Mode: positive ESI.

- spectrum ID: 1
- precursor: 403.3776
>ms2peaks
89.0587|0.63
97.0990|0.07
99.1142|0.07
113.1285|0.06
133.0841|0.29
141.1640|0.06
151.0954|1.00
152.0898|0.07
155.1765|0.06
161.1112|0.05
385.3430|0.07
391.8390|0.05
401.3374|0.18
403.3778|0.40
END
C24H51O4+; most likely C24H50O4 as [M+H]+. No structure assigned. This scan alone may not settle the call. tR 8.4 min.
Chance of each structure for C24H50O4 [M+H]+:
- 2-[2-(2-octadecoxyethoxy)ethoxy]ethanol, CCCCCCCCCCCCCCCCCCOCCOCCOCCO (0.35)
- not listed (0.65)

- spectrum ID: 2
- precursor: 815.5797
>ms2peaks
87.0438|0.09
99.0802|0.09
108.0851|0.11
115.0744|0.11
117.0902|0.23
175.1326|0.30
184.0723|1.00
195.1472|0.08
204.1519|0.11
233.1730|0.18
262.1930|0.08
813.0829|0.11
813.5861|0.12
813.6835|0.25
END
By mass alone: 99.0802 C6H11O+, 87.0438 C4H7O2+. tR 8.4 min.

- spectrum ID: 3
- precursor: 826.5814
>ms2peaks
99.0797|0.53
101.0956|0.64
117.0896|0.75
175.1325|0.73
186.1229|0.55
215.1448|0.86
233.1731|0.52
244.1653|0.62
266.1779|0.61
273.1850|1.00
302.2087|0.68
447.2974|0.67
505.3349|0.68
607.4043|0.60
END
Unknown. tR 8.4 min.

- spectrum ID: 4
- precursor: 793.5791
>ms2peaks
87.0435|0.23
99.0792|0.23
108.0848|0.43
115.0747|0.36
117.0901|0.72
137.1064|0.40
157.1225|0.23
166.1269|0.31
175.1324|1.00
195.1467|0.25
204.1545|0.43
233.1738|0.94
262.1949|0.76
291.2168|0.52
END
By mass alone: 157.1225 C9H17O2+, 137.1064 C8H13N2+, 87.0435 C4H7O2+. tR 8.5 min.

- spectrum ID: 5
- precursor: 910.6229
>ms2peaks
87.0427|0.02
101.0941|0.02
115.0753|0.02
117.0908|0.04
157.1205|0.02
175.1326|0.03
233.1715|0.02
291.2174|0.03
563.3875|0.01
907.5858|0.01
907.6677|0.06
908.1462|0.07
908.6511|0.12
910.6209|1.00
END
By mass alone: 117.0908 C6H13O2+, 115.0753 C6H11O2+. tR 8.5 min.

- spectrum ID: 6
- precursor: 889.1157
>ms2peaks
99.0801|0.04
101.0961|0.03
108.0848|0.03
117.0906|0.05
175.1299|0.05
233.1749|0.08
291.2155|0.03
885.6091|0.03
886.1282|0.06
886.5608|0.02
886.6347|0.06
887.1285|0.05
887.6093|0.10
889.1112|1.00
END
By mass alone: 101.0961 C6H13O+, 99.0801 C6H11O+. tR 8.5 min.

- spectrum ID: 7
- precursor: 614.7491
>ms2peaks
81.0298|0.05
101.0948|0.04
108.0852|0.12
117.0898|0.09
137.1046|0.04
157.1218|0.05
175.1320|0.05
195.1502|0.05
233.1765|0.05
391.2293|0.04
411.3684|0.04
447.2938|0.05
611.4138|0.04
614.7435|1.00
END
By mass alone: 157.1218 C9H17O2+. tR 8.5 min.

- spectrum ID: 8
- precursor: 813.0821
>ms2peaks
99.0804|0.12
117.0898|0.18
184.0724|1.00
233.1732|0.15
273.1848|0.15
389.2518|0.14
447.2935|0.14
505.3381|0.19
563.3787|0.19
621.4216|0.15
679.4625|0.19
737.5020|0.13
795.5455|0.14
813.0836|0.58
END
By mass alone: 99.0804 C6H11O+. tR 8.5 min.

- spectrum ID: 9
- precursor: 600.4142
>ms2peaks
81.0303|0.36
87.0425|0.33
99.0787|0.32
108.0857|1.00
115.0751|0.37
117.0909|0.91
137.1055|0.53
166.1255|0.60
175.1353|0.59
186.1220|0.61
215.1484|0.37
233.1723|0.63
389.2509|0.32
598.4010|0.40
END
By mass alone: 117.0909 C6H13O2+, 115.0751 C6H11O2+. tR 8.5 min.

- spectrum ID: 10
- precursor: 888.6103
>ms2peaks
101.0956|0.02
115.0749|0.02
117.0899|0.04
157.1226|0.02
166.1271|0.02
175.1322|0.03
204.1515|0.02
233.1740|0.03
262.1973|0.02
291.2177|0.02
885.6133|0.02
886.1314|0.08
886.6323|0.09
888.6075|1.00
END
By mass alone: 157.1226 C9H17O2+. tR 8.5 min.

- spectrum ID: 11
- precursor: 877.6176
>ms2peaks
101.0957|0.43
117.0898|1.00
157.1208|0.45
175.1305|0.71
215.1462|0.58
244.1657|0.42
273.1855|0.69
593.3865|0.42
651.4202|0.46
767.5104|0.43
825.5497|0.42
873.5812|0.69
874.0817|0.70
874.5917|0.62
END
By mass alone: 101.0957 C6H13O+. tR 8.5 min.

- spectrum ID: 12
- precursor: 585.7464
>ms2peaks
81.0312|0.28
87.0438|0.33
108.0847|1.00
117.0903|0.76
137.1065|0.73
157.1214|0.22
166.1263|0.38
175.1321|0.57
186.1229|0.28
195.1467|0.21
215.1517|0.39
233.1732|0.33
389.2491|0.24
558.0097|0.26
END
By mass alone: 137.1065 C8H13N2+, 87.0438 C4H7O2+. tR 8.5 min.

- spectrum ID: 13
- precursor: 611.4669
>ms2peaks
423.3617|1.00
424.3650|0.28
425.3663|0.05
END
C39H63O5+; most likely C39H62O5 as [M+H]+. No structure assigned. This scan alone may not settle the call. tR 8.5 min.

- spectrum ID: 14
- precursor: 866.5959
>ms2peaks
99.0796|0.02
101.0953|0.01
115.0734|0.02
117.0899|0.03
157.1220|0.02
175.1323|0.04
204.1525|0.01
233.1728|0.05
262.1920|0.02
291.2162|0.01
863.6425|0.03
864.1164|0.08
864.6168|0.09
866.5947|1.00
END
By mass alone: 157.1220 C9H17O2+. tR 8.6 min.

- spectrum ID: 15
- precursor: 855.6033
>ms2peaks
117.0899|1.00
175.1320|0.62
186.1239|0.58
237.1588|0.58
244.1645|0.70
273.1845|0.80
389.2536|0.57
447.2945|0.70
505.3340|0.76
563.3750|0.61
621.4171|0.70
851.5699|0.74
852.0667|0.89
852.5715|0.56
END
No annotation. tR 8.6 min.

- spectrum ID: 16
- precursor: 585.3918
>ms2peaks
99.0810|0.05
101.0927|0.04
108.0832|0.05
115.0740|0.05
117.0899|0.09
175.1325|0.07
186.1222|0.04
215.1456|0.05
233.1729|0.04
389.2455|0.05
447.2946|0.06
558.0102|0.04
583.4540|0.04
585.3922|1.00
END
By mass alone: 99.0810 C6H11O+. tR 8.6 min.

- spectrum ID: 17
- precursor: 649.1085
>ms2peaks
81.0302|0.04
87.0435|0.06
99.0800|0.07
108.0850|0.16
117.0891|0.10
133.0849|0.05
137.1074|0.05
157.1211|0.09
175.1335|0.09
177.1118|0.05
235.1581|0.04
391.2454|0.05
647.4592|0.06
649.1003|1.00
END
By mass alone: 137.1074 C8H13N2+, 87.0435 C4H7O2+. tR 8.6 min.

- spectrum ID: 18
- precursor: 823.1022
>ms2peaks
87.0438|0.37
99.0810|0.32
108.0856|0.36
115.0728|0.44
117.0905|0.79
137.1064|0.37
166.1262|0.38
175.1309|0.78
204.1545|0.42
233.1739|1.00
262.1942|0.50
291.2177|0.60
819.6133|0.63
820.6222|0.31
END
By mass alone: 137.1064 C8H13N2+, 87.0438 C4H7O2+. tR 8.6 min.

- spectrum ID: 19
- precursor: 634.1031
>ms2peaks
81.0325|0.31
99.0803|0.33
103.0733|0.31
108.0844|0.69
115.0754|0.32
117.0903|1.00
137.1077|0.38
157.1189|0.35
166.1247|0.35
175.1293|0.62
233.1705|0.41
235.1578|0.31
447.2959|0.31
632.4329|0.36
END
By mass alone: 137.1077 C8H13N2+, 115.0754 C6H11O2+, 99.0803 C6H11O+. tR 8.6 min.

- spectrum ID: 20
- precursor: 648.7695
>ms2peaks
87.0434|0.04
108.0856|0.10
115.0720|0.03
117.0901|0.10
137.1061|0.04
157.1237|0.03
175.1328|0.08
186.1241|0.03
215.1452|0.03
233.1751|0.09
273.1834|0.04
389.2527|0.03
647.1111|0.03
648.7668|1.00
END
By mass alone: 87.0434 C4H7O2+. tR 8.6 min.

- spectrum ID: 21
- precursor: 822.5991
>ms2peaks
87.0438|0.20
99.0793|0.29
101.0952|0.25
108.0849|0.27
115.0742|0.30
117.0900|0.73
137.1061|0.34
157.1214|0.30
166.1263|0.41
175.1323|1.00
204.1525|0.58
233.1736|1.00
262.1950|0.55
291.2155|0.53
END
Ion formula probably C47H85NO8P+. This scan alone may not settle the call. tR 8.6 min.

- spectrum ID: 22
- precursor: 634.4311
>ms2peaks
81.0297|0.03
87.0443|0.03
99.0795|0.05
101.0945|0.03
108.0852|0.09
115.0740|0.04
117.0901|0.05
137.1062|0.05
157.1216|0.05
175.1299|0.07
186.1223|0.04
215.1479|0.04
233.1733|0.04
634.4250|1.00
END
By mass alone: 87.0443 C4H7O2+. tR 8.6 min.

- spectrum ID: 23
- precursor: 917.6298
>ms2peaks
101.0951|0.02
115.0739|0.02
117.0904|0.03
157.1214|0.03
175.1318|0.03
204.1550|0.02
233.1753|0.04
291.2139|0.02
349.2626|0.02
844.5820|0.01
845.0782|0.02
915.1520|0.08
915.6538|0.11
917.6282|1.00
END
No confident match or formula. tR 8.7 min.

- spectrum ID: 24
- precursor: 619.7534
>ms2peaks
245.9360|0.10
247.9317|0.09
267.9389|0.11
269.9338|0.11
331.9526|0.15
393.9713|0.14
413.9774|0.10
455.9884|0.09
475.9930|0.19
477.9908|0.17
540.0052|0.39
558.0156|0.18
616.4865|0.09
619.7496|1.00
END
Reads as inorganic or metal-containing ion. tR 8.7 min.

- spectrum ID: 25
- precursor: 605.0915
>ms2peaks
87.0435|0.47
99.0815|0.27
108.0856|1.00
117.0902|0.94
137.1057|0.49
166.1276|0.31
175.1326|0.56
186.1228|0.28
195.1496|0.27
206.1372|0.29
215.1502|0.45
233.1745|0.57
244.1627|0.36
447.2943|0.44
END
By mass alone: 87.0435 C4H7O2+. tR 8.7 min.

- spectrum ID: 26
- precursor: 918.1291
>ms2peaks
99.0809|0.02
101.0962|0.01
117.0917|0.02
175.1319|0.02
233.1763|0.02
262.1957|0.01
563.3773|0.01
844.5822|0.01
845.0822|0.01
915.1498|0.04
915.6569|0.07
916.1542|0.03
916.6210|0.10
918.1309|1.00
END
By mass alone: 101.0962 C6H13O+, 99.0809 C6H11O+. tR 8.7 min.

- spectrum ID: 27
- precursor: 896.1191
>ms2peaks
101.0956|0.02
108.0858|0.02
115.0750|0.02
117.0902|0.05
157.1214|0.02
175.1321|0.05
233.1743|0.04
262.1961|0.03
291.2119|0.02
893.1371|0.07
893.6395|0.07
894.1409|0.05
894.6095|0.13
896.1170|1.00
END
By mass alone: 115.0750 C6H11O2+. tR 8.7 min.

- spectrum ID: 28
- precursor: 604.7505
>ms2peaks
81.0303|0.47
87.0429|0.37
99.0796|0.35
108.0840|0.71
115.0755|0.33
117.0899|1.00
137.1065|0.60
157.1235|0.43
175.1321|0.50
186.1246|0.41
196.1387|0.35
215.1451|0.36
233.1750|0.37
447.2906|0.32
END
By mass alone: 137.1065 C8H13N2+, 115.0755 C6H11O2+. tR 8.7 min.

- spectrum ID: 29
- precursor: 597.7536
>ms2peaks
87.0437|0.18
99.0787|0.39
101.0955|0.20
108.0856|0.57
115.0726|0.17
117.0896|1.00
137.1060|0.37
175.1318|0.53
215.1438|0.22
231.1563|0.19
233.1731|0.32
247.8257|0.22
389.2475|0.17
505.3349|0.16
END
By mass alone: 87.0437 C4H7O2+. tR 8.7 min.
